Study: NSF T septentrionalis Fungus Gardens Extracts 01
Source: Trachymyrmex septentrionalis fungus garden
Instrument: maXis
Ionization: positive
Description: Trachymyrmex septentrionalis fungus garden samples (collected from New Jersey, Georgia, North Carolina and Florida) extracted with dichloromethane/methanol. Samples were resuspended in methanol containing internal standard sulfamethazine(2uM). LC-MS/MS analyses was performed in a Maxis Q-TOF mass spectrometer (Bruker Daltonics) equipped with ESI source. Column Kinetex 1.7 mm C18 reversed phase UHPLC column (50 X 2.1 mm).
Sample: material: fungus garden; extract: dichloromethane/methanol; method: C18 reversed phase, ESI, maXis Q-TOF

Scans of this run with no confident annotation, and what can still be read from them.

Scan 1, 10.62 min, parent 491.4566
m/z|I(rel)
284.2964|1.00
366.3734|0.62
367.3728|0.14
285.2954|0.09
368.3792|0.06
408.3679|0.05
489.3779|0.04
Ion formula probably C31H59N2O2+. This ion alone may not settle the call.

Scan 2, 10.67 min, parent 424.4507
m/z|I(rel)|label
256.2636|1.00|C16H34NO+
422.3762|0.53|
257.2683|0.19|
258.2743|0.05|
336.2685|0.05|
351.2937|0.04|
[M+H]+ of C28H57NO; a weak lead is N-dodecylhexadecanamide, CCCCCCCCCCCCCCCC(=O)NCCCCCCCCCCCC or something close to it. A better scan would help confirm this. (p = 0.66).
Structure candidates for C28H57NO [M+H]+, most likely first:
  N-dodecylhexadecanamide, CCCCCCCCCCCCCCCC(=O)NCCCCCCCCCCCC: 66%
  not listed: 34%

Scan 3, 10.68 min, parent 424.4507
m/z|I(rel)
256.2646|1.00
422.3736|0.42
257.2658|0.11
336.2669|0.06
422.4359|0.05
Ion formula probably C28H58NO+. A better scan would help confirm this.

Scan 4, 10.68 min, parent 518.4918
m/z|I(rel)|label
312.3255|1.00|C20H42NO+
448.4510|0.50|C30H58NO+ loss of C4H6O
313.3314|0.21|
449.4534|0.14|
252.2344|0.10|
518.4894|0.09|C34H64NO2+ (precursor)
251.0476|0.09|
314.3356|0.05|
234.2267|0.04|
Ion formula probably C34H64NO2+. A better scan would help confirm this. (p = 0.80)

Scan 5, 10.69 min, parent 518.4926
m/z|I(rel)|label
312.3246|1.00|C20H42NO+
448.4494|0.81|C30H58NO+ loss of C4H6O
313.3310|0.23|
449.4507|0.23|
518.4880|0.13|C34H64NO2+ (precursor)
252.2324|0.12|C16H30NO+
182.1886|0.07|
450.4524|0.06|
Ion formula probably C34H64NO2+. A better scan would help confirm this. (p = 0.80)

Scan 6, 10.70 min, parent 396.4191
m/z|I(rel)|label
396.4192|1.00|C26H54NO+ (precursor)
326.3419|0.47|C21H44NO+ loss of C5H10
327.3452|0.13|
394.4088|0.08|
256.2669|0.08|
312.3295|0.04|
340.3563|0.04|C22H46NO+ loss of C4H8
341.3516|0.03|
197.1999|0.03|
394.2423|0.02|
Ion formula probably C26H54NO+. A better scan would help confirm this. (p = 0.79)

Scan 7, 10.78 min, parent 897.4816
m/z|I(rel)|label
563.2289|1.00|C32H35O9+
675.3511|0.65|C40H51O9+
619.2916|0.54|C36H43O9+
620.2911|0.38|
564.2332|0.23|
711.2691|0.19|
205.1243|0.14|
565.2335|0.12|
676.3531|0.11|
415.1709|0.08|C30H23O2+
Ion formula probably C53H69O12+. (p = 0.57).
Structure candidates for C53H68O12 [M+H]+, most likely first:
  CC(C)(C)c1cc(CCC(=O)OCC(COC(=O)CCc2ccc(O)cc2)(COC(=O)CCc2ccc(O)cc2)COC(=O)CCc2cc(C(C)(C)C)c(O)c(C(C)(C)C)c2)ccc1O (in silico): 14%
  not listed: 86%

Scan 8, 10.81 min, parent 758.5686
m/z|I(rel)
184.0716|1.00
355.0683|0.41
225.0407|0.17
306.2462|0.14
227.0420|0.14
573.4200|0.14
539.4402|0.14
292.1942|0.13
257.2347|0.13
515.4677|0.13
Ion formula probably C42H81NO8P+.

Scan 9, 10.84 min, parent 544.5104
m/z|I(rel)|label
284.2934|1.00|C18H38NO+
474.4678|0.49|C32H60NO+ loss of C4H6O
475.4723|0.17|
236.2447|0.11|
194.0188|0.10|
306.2805|0.10|
193.0127|0.09|
307.2812|0.09|
305.1415|0.08|
272.0883|0.07|
Ion formula probably C36H66NO2+. A better scan would help confirm this. (p = 0.74)

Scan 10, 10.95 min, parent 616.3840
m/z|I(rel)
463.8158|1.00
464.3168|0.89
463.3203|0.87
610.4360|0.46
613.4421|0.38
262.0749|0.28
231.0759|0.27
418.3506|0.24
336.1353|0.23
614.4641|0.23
Ion formula probably C35H54NO8+.

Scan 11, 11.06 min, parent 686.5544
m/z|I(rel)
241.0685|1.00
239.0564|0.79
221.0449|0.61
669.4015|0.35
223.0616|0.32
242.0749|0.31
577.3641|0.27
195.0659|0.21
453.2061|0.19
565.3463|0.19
Ion formula probably C39H76NO8+. A better scan would help confirm this.

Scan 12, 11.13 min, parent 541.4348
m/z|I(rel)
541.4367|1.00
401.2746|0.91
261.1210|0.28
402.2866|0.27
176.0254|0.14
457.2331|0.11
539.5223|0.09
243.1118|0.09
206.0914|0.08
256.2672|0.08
Ion formula probably C30H63NaO4P+. A better scan would help confirm this.

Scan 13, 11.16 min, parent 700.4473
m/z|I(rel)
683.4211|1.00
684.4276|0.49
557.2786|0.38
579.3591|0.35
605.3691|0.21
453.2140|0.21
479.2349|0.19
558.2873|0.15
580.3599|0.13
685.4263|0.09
Neutral losses: NH3 to 683.4211.

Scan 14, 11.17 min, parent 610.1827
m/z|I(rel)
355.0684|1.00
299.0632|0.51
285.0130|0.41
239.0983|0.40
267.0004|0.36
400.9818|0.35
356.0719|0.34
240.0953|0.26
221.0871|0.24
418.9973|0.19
Likely siloxane background ion. A better scan would help confirm this. (p = 0.92)

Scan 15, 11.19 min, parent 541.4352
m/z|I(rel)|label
401.2780|1.00|C20H43NaO4P+
541.4357|0.63|C30H63NaO4P+ (precursor)
402.2788|0.32|
261.1212|0.24|C10H23NaO4P+
524.3862|0.06|
243.1212|0.05|
538.4994|0.04|
262.1234|0.04|
Ion formula probably C30H63NaO4P+. A better scan would help confirm this. (p = 0.69)

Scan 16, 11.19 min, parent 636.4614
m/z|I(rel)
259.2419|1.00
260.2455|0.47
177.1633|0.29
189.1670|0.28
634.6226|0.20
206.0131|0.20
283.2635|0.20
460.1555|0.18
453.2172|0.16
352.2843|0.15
Ion formula probably C40H62NO5+. A better scan would help confirm this. Some main peaks are unassigned, so the spectrum may be mixed.

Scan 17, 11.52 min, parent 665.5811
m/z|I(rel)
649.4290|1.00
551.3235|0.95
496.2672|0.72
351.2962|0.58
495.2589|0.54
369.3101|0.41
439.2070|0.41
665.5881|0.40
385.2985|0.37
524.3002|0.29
Ion formula probably C40H77N2O5+. A better scan would help confirm this. Some main peaks are unassigned, so the spectrum may be mixed.

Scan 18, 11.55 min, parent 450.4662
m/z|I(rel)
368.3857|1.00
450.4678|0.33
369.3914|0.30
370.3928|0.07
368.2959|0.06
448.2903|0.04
Ion formula probably C30H60NO+. A better scan would help confirm this.

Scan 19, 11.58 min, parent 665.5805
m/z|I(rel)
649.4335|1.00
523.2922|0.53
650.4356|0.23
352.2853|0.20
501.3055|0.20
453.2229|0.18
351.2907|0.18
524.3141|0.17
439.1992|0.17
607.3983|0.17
Composition C40H77N2O5+; not identified further. A better scan would help confirm this. Some main peaks are unassigned, so the spectrum may be mixed.

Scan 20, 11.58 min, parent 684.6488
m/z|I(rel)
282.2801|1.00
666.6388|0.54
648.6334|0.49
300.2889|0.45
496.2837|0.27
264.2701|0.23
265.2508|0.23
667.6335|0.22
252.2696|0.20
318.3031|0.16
Probably Cer 42:0;O4, C42H85NO5, as [M+H]+.

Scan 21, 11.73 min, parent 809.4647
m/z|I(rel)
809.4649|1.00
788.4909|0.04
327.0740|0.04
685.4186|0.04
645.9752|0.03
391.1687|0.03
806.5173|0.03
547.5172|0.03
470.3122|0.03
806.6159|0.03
Ion formula probably C41H70NaO14+. A better scan would help confirm this.

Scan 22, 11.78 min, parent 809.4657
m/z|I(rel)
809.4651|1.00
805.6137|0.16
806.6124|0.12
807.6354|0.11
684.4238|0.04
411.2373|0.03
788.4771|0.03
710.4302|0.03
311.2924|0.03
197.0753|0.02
Ion formula probably C41H70NaO14+. A better scan would help confirm this.

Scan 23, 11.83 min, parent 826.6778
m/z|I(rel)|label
309.2791|1.00|C20H37O2+
307.2617|0.70|C20H35O2+
310.2824|0.22|
308.2652|0.18|
285.1006|0.06|
Ion formula probably C48H92NO9+. This ion alone may not settle the call. (p = 0.53)

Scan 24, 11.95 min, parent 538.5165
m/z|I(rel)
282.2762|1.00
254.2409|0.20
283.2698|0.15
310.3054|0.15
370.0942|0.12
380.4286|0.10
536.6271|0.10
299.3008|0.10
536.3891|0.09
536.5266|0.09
Composition C34H68NO3+; not identified further. A better scan would help confirm this. Some main peaks are unassigned, so the spectrum may be mixed.

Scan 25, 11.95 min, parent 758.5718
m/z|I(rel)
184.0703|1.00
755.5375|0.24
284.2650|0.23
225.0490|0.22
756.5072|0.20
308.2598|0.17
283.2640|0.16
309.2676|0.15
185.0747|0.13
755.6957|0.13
Ion formula probably C42H81NO8P+. A better scan would help confirm this.

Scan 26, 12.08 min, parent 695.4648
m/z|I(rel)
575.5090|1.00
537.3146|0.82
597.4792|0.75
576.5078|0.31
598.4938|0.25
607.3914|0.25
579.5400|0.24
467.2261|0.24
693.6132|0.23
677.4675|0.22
Composition C37H69NaO8P+; not identified further. A better scan would help confirm this. Some main peaks are unassigned, so the spectrum may be mixed.

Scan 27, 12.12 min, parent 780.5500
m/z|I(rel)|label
597.4849|1.00|
598.4872|0.56|
575.5011|0.56|
721.4808|0.53|
198.9783|0.49|C7H4O5P+
184.0739|0.43|
195.0001|0.37|
780.5528|0.35|C42H80NNaO8P+ (precursor)
739.4286|0.33|
722.4788|0.28|
Probably PC 34:2, C42H80NO8P, as [M+Na]+. (p = 0.74)

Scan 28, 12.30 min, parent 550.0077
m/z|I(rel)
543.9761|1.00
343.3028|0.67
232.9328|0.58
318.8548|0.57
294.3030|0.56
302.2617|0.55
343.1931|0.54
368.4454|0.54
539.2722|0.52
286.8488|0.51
Likely inorganic or metal-containing ion. (p = 0.65)

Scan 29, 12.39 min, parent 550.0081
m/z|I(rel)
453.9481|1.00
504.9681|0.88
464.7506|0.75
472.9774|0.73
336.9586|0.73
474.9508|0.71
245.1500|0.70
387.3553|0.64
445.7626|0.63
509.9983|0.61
Likely inorganic or metal-containing ion. (p = 0.65)

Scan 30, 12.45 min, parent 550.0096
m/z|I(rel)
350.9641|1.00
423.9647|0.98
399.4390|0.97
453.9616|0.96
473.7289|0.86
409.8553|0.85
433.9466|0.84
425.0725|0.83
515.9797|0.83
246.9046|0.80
Likely inorganic or metal-containing ion. (p = 0.65)
